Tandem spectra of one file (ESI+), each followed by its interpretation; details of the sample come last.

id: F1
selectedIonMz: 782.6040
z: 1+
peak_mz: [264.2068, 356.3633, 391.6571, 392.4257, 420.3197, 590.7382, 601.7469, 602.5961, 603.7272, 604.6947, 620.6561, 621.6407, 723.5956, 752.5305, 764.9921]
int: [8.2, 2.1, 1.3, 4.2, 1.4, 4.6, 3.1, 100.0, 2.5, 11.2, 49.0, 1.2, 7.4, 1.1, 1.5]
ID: Ion formula probably C45H85NO7P+. This scan alone may not settle the call. Confidence 0.76. RT = 61.3 min.
Fragment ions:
392.4257 C27H54N+

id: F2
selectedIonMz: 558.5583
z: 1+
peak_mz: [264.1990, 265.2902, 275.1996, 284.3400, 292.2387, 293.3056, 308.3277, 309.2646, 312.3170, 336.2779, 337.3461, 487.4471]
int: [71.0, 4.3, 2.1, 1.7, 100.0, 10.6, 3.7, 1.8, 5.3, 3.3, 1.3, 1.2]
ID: Composition C38H72NO+; not identified further. This scan alone may not settle the call. Some main peaks are unassigned, so the spectrum may be mixed. RT = 61.4 min

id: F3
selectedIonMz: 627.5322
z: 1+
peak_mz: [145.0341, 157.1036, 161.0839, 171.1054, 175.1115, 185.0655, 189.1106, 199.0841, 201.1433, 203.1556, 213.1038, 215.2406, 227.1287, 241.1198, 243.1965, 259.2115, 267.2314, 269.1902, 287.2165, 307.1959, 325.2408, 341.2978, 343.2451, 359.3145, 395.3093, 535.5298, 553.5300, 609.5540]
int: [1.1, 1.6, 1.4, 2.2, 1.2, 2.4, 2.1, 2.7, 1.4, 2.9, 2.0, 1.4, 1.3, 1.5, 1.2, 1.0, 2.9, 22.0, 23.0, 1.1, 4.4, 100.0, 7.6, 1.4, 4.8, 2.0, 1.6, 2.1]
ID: Composition C41H71O4+; not identified further. This scan alone may not settle the call. Some main peaks are unassigned, so the spectrum may be mixed. RT = 61.4 min

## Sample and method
Organism: Mus musculus
MS platform: LTQ Orbitrap Velos
Study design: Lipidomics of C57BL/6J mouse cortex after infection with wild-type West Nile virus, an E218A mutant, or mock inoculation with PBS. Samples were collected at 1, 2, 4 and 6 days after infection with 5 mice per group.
This injection: treatment: mock (PBS); time: 1 days; material: brain cortex; extract: MPLEx chloroform/methanol, lipid phase; strain: C57BL/6J; method: LC-MS/MS lipidomics, positive mode, C18 150 mm
Project: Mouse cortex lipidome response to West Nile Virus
Tags: omics, lipidomics, WNV
MassIVE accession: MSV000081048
